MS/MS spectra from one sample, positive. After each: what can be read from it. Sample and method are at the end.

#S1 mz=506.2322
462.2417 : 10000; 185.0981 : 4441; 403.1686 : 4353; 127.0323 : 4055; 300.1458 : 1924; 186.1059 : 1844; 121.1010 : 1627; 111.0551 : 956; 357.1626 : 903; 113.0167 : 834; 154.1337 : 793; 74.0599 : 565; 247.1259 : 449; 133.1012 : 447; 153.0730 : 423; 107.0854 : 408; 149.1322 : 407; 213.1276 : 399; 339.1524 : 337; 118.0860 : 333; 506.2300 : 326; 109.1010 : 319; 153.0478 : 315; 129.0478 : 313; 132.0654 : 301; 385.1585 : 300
Neutral losses: CO2 to 462.2417. Small ions: 154.1337 C8H16N3+, 121.1010 C9H13+, 111.0551 C5H7N2O+, 74.0599 C3H8NO+. Tentative formulas, best first: C25H36N3O6S+ (100% of fragment height). RT 5.9 min.

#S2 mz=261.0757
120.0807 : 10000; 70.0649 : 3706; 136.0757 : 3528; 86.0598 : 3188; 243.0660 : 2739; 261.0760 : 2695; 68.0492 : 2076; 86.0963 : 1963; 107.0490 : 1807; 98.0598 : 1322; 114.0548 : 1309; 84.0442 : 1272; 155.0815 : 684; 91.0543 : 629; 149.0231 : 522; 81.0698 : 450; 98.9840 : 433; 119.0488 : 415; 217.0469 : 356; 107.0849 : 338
Neutral losses: H2O to 243.0660. Small ions: 155.0815 C7H11N2O2+, 114.0548 C5H8NO2+, 107.0490 C7H7O+, 98.0598 C5H8NO+, 91.0543 C7H7+, 86.0963 C5H12N+, 86.0598 C4H8NO+, 84.0442 C4H6NO+, 70.0649 C4H8N+, 68.0492 C4H6N+. Commonly read as 86.0963 (leucine or isoleucine immonium), 70.0649 (proline immonium), though other structures fit. RT 5.9 min.

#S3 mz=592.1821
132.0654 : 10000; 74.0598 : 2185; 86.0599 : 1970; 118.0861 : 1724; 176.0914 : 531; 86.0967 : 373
Tentative formulas, best first: C31H30NO11+ (85% of fragment height). Under C31H30NO11+: fragments: 176.0914 C7H14NO4+, 132.0654 C5H10NO3+, 118.0861 C5H12NO2+, 86.0599 C4H8NO+, 74.0598 C3H8NO+. RT 6.0 min.

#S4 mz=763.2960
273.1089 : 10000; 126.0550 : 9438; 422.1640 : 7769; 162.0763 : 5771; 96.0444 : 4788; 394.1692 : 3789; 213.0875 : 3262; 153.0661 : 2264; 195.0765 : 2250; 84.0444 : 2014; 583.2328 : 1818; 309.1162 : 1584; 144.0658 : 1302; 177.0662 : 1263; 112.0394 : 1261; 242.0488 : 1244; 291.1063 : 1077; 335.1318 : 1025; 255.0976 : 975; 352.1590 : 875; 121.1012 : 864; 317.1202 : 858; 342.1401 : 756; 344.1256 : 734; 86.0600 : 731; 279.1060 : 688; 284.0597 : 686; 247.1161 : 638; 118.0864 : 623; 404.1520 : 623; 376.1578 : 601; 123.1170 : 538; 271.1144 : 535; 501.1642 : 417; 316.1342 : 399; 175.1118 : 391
Neutral losses: C6H12O6 to 583.2328. Small ions: 162.0763 C6H12NO4+, 153.0661 C7H9N2O2+, 144.0658 C6H10NO3+, 126.0550 C6H8NO2+, 123.1170 C9H15+, 121.1012 C9H13+, 118.0864 C5H12NO2+, 112.0394 C5H6NO2+, 96.0444 C5H6NO+, 86.0600 C4H8NO+, 84.0444 C4H6NO+. Commonly read as 84.0444 (glutamate or glutamine fragment), though other structures fit. RT 6.1 min.

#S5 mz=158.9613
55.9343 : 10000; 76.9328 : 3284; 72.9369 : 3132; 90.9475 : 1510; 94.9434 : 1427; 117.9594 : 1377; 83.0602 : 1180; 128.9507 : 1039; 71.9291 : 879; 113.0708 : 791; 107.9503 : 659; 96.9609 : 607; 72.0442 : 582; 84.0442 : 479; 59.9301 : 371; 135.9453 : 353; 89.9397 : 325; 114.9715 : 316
Likely inorganic or metal-containing ion. RT 6.1 min.

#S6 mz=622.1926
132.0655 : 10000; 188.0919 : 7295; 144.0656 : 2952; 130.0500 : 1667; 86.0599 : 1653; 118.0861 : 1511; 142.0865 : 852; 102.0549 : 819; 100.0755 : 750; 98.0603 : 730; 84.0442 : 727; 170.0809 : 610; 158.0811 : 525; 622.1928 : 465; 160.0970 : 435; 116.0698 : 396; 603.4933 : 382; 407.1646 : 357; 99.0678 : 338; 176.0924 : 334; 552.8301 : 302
Tentative formulas, best first: C32H32NO12+ (89% of fragment height). Under C32H32NO12+: fragments: 188.0919 C8H14NO4+, 170.0809 C8H12NO3+, 160.0970 C7H14NO3+, 158.0811 C7H12NO3+, 144.0656 C6H10NO3+, 142.0865 C7H12NO2+, 132.0655 C5H10NO3+, 130.0500 C5H8NO3+, 118.0861 C5H12NO2+, 102.0549 C4H8NO2+, 100.0755 C5H10NO+, 98.0603 C5H8NO+, 86.0599 C4H8NO+, 84.0442 C4H6NO+. RT 6.1 min.

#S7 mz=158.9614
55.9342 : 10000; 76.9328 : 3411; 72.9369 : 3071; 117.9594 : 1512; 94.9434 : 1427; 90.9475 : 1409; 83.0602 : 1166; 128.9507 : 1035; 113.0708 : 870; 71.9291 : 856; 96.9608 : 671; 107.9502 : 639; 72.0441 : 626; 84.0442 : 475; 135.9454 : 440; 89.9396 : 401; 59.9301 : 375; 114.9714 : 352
Likely inorganic or metal-containing ion. RT 6.2 min.

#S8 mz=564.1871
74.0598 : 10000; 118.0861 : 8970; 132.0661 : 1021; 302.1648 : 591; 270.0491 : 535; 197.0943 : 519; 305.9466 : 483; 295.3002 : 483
Small ions: 118.0861 C5H12NO2+, 74.0598 C3H8NO+. RT 6.2 min.

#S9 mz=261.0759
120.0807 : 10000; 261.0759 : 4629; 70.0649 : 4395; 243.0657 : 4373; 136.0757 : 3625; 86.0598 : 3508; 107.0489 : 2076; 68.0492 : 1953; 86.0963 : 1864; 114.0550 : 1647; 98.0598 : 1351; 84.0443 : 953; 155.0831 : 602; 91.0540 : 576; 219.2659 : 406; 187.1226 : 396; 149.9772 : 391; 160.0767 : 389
Neutral losses: H2O to 243.0657. Small ions: 114.0550 C5H8NO2+, 107.0489 C7H7O+, 98.0598 C5H8NO+, 91.0540 C7H7+, 86.0963 C5H12N+, 86.0598 C4H8NO+, 84.0443 C4H6NO+, 70.0649 C4H8N+, 68.0492 C4H6N+. Commonly read as 86.0963 (leucine or isoleucine immonium), 70.0649 (proline immonium), though other structures fit. RT 6.2 min.

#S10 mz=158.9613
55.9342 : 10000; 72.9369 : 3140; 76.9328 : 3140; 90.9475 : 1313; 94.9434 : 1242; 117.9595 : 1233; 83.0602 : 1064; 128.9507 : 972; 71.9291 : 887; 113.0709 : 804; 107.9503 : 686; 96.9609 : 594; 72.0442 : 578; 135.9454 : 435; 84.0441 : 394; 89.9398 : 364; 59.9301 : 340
Likely inorganic or metal-containing ion. RT 6.3 min.

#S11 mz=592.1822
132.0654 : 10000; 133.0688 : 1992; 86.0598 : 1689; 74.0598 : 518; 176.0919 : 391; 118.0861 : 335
Tentative formulas, best first: C31H30NO11+ (78% of fragment height). Under C31H30NO11+: peaks explained: 132.0654 C5H10NO3+, 86.0598 C4H8NO+, 74.0598 C3H8NO+. RT 6.3 min.

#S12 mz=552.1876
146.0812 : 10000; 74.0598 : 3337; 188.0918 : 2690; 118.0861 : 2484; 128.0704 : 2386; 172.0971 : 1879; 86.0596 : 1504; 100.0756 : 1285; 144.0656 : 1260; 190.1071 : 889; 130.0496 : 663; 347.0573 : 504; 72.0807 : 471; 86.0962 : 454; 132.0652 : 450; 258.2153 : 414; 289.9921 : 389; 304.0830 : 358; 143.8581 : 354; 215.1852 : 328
Small ions: 172.0971 C8H14NO3+, 146.0812 C6H12NO3+, 144.0656 C6H10NO3+, 130.0496 C5H8NO3+, 128.0704 C6H10NO2+, 118.0861 C5H12NO2+, 100.0756 C5H10NO+, 86.0596 C4H8NO+, 74.0598 C3H8NO+. RT 6.3 min.

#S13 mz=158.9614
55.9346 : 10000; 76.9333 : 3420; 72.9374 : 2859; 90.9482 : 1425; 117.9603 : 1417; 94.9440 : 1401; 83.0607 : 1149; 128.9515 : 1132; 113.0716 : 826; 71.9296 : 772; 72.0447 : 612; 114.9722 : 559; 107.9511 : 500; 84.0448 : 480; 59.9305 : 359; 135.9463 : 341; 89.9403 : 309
Likely inorganic or metal-containing ion. RT 6.3 min.

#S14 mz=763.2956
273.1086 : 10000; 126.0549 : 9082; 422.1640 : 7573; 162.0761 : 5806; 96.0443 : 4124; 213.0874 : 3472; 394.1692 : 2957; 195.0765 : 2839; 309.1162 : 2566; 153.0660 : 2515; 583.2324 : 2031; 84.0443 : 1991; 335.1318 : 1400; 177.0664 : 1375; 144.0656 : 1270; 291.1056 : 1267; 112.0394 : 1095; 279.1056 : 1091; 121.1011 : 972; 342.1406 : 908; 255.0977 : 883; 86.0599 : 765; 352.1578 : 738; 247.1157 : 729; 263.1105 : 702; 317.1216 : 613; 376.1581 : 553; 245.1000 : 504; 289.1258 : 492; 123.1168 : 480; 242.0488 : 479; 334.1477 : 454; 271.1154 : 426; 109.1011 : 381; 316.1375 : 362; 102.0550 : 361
Neutral losses: C6H12O6 to 583.2324. Small ions: 162.0761 C6H12NO4+, 153.0660 C7H9N2O2+, 144.0656 C6H10NO3+, 126.0549 C6H8NO2+, 121.1011 C9H13+, 112.0394 C5H6NO2+, 96.0443 C5H6NO+, 86.0599 C4H8NO+, 84.0443 C4H6NO+. Commonly read as 84.0443 (glutamate or glutamine fragment), though other structures fit. RT 6.4 min.

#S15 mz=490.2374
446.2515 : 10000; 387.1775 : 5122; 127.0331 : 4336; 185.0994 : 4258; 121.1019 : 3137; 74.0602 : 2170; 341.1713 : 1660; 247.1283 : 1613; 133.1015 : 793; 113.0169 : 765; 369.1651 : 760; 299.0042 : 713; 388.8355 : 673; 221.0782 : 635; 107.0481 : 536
Small ions: 133.1015 C10H13+, 74.0602 C3H8NO+. RT 6.5 min.

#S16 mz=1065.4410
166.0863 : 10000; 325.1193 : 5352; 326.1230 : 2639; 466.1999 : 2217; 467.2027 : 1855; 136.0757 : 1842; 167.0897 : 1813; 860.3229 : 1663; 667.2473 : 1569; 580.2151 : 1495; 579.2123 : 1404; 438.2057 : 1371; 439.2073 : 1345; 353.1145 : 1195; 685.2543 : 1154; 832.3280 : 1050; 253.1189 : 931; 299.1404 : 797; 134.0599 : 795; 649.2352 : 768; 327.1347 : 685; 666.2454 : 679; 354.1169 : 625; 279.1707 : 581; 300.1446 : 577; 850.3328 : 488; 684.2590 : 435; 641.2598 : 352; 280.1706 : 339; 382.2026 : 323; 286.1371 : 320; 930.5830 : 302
Small ions: 166.0863 C9H12NO2+, 136.0757 C8H10NO+. Commonly read as 136.0757 (tyrosine immonium), though other structures fit. RT 6.5 min.

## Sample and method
Species: Amycolatopsis japonicum
MS platform: Orbitrap ID-X
Preparation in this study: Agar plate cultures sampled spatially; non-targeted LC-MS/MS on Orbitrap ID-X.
Study design: Spatial metabolomics of Amycolatopsis japonicum on agar plates interacting with different soil bacterial strains. The design compares a strain with a deletion of the EDDS biosynthesis gene with a strain of Sp44 as interaction partners, sampled at several positions on the plate.
Setting: agar plate
Genotype: EDDS gene deletion mutant
Title: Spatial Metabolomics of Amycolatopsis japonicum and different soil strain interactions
